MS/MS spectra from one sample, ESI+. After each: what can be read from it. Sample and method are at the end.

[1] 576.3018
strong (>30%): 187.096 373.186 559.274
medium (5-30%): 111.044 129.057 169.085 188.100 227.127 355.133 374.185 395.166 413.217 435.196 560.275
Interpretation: Ion C27H46NO12+, likely [M+NH4]+ of C27H42O12; structure open. (p = 0.88). Retention time: 6.7 min.
Assigned peaks: 111.044: C6H7O2+; 169.085: C9H13O3+; 187.096: C9H15O4+; 227.127: C12H19O4+; 373.186: C18H29O8+; 413.217: C21H33O8+ (C6H13NO4 lost); 559.274: C27H43O12+ (NH3 lost)

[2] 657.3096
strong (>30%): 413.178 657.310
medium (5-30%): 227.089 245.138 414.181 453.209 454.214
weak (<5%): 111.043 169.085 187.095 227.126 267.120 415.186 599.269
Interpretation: Best ion formula, uncertain: C30H50NaO14+. (p = 0.51). Retention time: 5.9 min.
Assigned peaks: 111.043: C6H7O2+; 187.095: C9H15O4+; 227.089: C9H16NaO5+; 245.138: C12H21O5+; 657.310: precursor

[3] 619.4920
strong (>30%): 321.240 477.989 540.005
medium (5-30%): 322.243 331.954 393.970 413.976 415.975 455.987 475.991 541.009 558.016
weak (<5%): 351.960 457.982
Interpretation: The ion is C36H68NaO6+. Some main peaks are unassigned, so the spectrum may be mixed. Retention time: 7.9 min.

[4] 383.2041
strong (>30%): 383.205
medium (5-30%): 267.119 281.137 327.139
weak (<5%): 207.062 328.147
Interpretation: Tentatively Tributyl citrate, CCCCOC(=O)CC(O)(CC(=O)OCCCC)C(=O)OCCCC (C18H32O7, [M+Na]+). Likely class: Carboxylic acids and derivatives. (p = 0.68). Retention time: 7.5 min.
Possible structures for C18H32O7 [M+Na]+ (probability): Tributyl citrate, CCCCOC(=O)CC(O)(CC(=O)OCCCC)C(=O)OCCCC: 68%; tris(2-methylpropyl) 2-hydroxypropane-1,2,3-tricarboxylate, CC(C)COC(=O)CC(O)(CC(=O)OCC(C)C)C(=O)OCC(C)C: 18%; other: 14%
Assigned peaks: 207.062: C9H12NaO4+ (C9H20O3 lost); 267.119: C12H20NaO5+ (C6H12O2 lost); 281.137: C15H21O5+ (C3H11NaO2 lost); 327.139: C14H24NaO7+ (C4H8 lost); 383.205: precursor

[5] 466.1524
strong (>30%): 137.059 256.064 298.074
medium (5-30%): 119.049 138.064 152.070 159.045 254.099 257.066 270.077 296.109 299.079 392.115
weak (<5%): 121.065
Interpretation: Small ions: 152.070 C8H10NO2+. Formula: undetermined. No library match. Retention time: 5.3 min.

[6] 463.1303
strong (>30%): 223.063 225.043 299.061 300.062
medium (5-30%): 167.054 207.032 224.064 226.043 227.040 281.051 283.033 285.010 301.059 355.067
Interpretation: Formula: undetermined. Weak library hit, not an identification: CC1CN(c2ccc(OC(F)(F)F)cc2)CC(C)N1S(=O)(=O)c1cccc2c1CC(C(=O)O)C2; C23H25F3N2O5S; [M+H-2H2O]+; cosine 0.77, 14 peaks. Retention time: 8.3 min.

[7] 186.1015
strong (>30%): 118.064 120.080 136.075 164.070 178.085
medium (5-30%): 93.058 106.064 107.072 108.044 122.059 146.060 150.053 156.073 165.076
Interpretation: Small ions: 120.080 C8H10N+, 118.064 C8H8N+, 106.064 C7H8N+. Possible markers: 120.080 (phenylalanine immonium). Formula: undetermined. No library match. Retention time: 5.0 min.

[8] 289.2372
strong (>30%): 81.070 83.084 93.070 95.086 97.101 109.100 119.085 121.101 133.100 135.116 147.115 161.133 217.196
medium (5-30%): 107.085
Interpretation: Ion C16H33O4+, likely [M+H]+ of C16H32O4; structure open. (p = 1.00). Retention time: 5.3 min.
Possible structures for C16H32O4 [M+H]+ (probability): 9,16-dihydroxy-palmitic acid, O=C(O)CCCCCCCC(O)CCCCCCCO: 6%; 10,16-dihydroxyhexadecanoic acid, O=C(O)CCCCCCCCC(O)CCCCCCO: 5%; 8,16-dihydroxyhexadecanoic acid, O=C(O)CCCCCCC(O)CCCCCCCCO: 4%; other: 85%
Assigned peaks: 81.070: C6H9+; 83.084: C6H11+; 93.070: C7H9+ (C9H24O4 lost); 95.086: C7H11+ (C9H22O4 lost); 97.101: C7H13+ (C9H20O4 lost); 107.085: C8H11+ (C8H22O4 lost); 109.100: C8H13+ (C8H20O4 lost); 119.085: C9H11+ (C7H22O4 lost); 121.101: C9H13+ (C7H20O4 lost); 133.100: C10H13+ (C6H20O4 lost); 135.116: C10H15+ (C6H18O4 lost)

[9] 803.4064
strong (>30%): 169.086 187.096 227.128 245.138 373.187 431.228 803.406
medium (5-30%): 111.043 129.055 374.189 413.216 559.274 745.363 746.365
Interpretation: Small ions: 129.055 C6H9O3+. Formula: undetermined. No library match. Retention time: 6.6 min.

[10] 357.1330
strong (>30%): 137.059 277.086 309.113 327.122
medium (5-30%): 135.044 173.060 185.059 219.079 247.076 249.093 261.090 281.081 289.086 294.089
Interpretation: Ion C20H21O6+, likely [M+H]+ of C20H20O6; structure open. (p = 0.77). Retention time: 5.6 min.
Possible structures (probability): Pluviatilol, COc1cc(C2OCC3C(c4ccc5c(c4)OCO5)OCC23)ccc1O as [M+H]+: 24%; COc1cc(C2OCC(C(O)c3ccc4c(c3)OCO4)C2CO)ccc1O as [M+H-H2O]+: 6%; other: 70%
Assigned peaks: 135.044: C8H7O2+; 173.060: C11H9O2+ (C9H12O4 lost); 185.059: C12H9O2+ (C8H12O4 lost); 219.079: C16H11O+ (C4H10O5 lost); 261.090: C18H13O2+ (C2H8O4 lost); 277.086: C18H13O3+ (C2H8O3 lost); 281.081: C17H13O4+ (C3H8O2 lost); 289.086: C19H13O3+ (CH8O3 lost); 294.089: C18H14O4+•; 309.113: C19H17O4+ (CH4O2 lost); 327.122: C19H19O5+ (CH2O lost)

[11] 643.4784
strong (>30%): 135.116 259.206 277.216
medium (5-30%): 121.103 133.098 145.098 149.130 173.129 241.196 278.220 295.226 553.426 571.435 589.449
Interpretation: Best ion formula, uncertain: C36H67O9+. (p = 0.78). Retention time: 6.6 min.
Assigned peaks: 135.116: C10H15+; 241.196: C18H25+; 277.216: C18H29O2+; 295.226: C18H31O3+; 571.435: C36H59O5+ (H8O4 lost)

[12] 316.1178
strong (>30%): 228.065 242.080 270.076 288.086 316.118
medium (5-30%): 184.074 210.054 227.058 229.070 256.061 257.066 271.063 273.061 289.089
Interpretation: Ion C17H18NO5+, likely [M+H]+ of C17H17NO5; structure open. (p = 0.82). Retention time: 5.1 min.
Assigned peaks: 184.074: C12H10NO+ (C5H8O4 lost); 210.054: C13H8NO2+ (C4H10O3 lost); 228.065: C13H10NO3+ (C4H8O2 lost); 242.080: C14H12NO3+ (C3H6O2 lost); 257.066: C14H11NO4+•; 270.076: C15H12NO4+ (C2H6O lost); 288.086: C15H14NO5+ (C2H4 lost); 316.118: precursor

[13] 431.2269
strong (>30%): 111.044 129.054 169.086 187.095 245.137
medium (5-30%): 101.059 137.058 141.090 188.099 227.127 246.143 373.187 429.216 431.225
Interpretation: Ion C21H35O9+, likely [M+H]+ of C21H34O9; structure open. (p = 0.82). Retention time: 5.0 min.
Assigned peaks: 101.059: C5H9O2+; 111.044: C6H7O2+; 129.054: C6H9O3+; 141.090: C8H13O2+; 169.086: C9H13O3+; 187.095: C9H15O4+; 227.127: C12H19O4+; 245.137: C12H21O5+ (C9H14O4 lost); 431.225: precursor

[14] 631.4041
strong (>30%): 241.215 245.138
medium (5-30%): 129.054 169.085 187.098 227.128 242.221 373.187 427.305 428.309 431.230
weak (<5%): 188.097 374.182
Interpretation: Ion C33H59O11+, likely [M+H]+ of C33H58O11; structure open. This ion alone may not settle the call. (p = 0.85). Retention time: 8.8 min.
Assigned peaks: 129.054: C6H9O3+; 169.085: C9H13O3+; 227.128: C12H19O4+; 241.215: C15H29O2+; 245.138: C12H21O5+; 427.305: C24H43O6+

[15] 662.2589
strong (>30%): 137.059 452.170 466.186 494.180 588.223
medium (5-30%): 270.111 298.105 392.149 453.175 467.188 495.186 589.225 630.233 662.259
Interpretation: Candidate ion formulas, none certain: C36H40NO11+, score 0.10. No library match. Retention time: 6.0 min.

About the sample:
Source given for the study: food metagenome
Instrument: maXis
Study design: Food and beverage samples from Italy, including plants, insects, dairy and processed foods, were profiled by untargeted LC-MS/MS after ethanol-water extraction. The design is a survey of many food types, with no treatment groups.
Run details: material: tomato cherry tomato sauce; food source: plant; method: C18 reverse phase, positive ESI, maXis Impact HD; extract: ethanol-water (19:1)
Study: GFOP - Food - Italy - Italy plate2
Keywords: food, Italy
